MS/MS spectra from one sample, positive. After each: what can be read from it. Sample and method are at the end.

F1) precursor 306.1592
peak 70.0650 / 100 "C4H8N+"; peak 175.1191 / 23 "C6H15N4O2+"
peak 60.0555 / 22; peak 306.1586 / 17 "C11H24N5O3S+ (precursor)"
peak 56.0494 / 13 "C3H6N+"; peak 104.0529 / 11 "C4H10NS+"
peak 84.0442 / 10 "C4H6NO+"; peak 112.0868 / 9 "C5H10N3+"
peak 289.1342 / 8; peak 61.0106 / 8 "C2H5S+"
peak 85.0285 / 7 "C4H5O2+"; peak 116.0709 / 6 "C5H10NO2+"
peak 158.0926 / 6 "C6H12N3O2+"; peak 126.0552 / 5 "C6H8NO2+"
[M+H]+ of C11H23N5O3S; a weak lead is methionylarginine, CSCCC(N)C(=O)NC(CCCNC(=N)N)C(=O)O or something close to it. Class: Carboxylic acids and derivatives. Eluted at 712 s. Collision energy 50.
Candidates for C11H23N5O3S [M+H]+, with the chance of each: methionylarginine, CSCCC(N)C(=O)NC(CCCNC(=N)N)C(=O)O: 20%; Arginylmethionine, CSCCC(NC(=O)C(N)CCCNC(=N)N)C(=O)O: 10%; other: 70%

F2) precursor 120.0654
peak 103.0541 / 100; peak 74.0600 / 76 "C3H8NO+"
peak 56.0494 / 66 "C3H6N+"; peak 93.0698 / 20
peak 102.0547 / 12 "C4H8NO2+"; peak 91.0541 / 10
peak 57.0334 / 7 "C3H5O+"; peak 77.0386 / 6
peak 84.0442 / 4 "C4H6NO+"
Ion formula C4H10NO3+; adduct and structure open. Eluted at 712 s. Collision energy 50.

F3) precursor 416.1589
peak 110.0712 / 100 "C5H8N3+"; peak 84.0806 / 50 "C5H10N+"
peak 70.0652 / 35 "C4H8N+"; peak 82.0650 / 33 "C5H8N+"
peak 269.1062 / 12 "C11H17N4O2S+"; peak 211.1077 / 12 "C10H15N2O3+"
peak 56.0494 / 12 "C3H6N+"; peak 61.0109 / 10 "C2H5S+"
peak 257.1144 / 9; peak 252.0808 / 9 "C11H14N3O2S+"
peak 92.1002 / 8; peak 86.0598 / 8 "C4H8NO+"
peak 148.0870 / 8 "C8H10N3+"; peak 285.1179 / 7
[M+H]+ of C16H25N5O6S; a weak lead is CSCCC(N)C(=O)NC(Cc1cnc[nH]1)C(=O)NC(CCC(=O)O)C(=O)O or something close to it. The spectrum may be mixed. Eluted at 712 s. Collision energy 50.
Candidates for C16H25N5O6S [M+H]+, with the chance of each: CSCCC(N)C(=O)NC(Cc1cnc[nH]1)C(=O)NC(CCC(=O)O)C(=O)O: 51%; other: 49%

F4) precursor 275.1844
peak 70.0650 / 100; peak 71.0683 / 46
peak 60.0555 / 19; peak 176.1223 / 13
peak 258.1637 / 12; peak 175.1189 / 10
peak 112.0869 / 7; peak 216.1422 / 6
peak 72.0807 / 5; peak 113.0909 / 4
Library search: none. No confident formula. Small ions: 112.0869 C5H10N3+, 70.0650 C4H8N+. Possible markers: 70.0650 (proline immonium). The spectrum may be mixed. Eluted at 712 s. Collision energy 50.

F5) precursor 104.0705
peak 56.0494 / 100 "C3H6N+"; peak 61.0106 / 50
peak 87.0443 / 10 "C4H7O2+"; peak 58.0650 / 10 "C3H8N+"
peak 104.0708 / 8 "C4H10NO2+ (precursor)"; peak 74.0602 / 7 "C3H8NO+"
peak 69.0335 / 5 "C4H5O+"; peak 57.0335 / 5 "C3H5O+"
C4H10NO2+; most likely C4H9NO2 as [M+H]+. No structure assigned. Eluted at 713 s. Collision energy 50.
Candidates for C4H9NO2 [M+H]+, with the chance of each: (3-aminooxetan-3-yl)methanol, NC1(CO)COC1: 11%; other: 89%

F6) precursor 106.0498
peak 60.0443 / 100 "C2H6NO+"; peak 88.0392 / 11 "C3H6NO2+"
peak 42.0337 / 9 "C2H4N+"; peak 106.0501 / 4 "C3H8NO3+ (precursor)"
[M+H]+ of C3H7NO3, probably SERINE, NC(CO)C(=O)O. Class: Carboxylic acids and derivatives. Eluted at 713 s. Collision energy 50.
Candidates for C3H7NO3 [M+H]+, with the chance of each: SERINE, NC(CO)C(=O)O: 72%; other: 28%

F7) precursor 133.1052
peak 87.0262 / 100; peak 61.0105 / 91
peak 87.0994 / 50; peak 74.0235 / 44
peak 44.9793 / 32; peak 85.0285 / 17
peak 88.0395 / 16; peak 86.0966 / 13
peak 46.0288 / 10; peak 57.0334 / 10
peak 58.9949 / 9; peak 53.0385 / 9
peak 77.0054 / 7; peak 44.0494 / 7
Ion formula C6H14NO2+; adduct and structure open. The selected precursor is its M+1 isotope peak. The spectrum may be mixed. Eluted at 713 s. Collision energy 50.

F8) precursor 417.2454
peak 70.0650 / 100 "C4H8N+"; peak 71.0682 / 26
peak 112.0870 / 19 "C5H10N3+"; peak 305.1632 / 15
peak 60.0556 / 14; peak 242.1333 / 9
peak 401.2213 / 8; peak 84.0445 / 8 "C4H6NO+"
peak 86.0966 / 8 "C5H12N+"; peak 71.0492 / 7 "C4H7O+"
peak 304.1632 / 7; peak 288.1372 / 7
peak 241.1297 / 5 "C10H17N4O3+"; peak 113.0908 / 5
[M+H]+ of C17H32N6O6; a weak lead is Arg-Glu-Ile, CCC(C)C(NC(=O)C(CCC(=O)O)NC(=O)C(N)CCCN=C(N)N)C(=O)O or something close to it. Eluted at 713 s. Collision energy 50.
Candidates for C17H32N6O6 [M+H]+, with the chance of each: Arg-Glu-Ile, CCC(C)C(NC(=O)C(CCC(=O)O)NC(=O)C(N)CCCN=C(N)N)C(=O)O: 17%; Arg-Glu-Leu, CC(C)CC(NC(=O)C(CCC(=O)O)NC(=O)C(N)CCCN=C(N)N)C(=O)O: 11%; other: 72%

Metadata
Organism: Escherichia coli
Mass spectrometer: Thermo Orbitrap Exploris 240
Strain: clinical isolate
Time: 0 h
Dose: 4x MIC
Material: culture supernatant
Project: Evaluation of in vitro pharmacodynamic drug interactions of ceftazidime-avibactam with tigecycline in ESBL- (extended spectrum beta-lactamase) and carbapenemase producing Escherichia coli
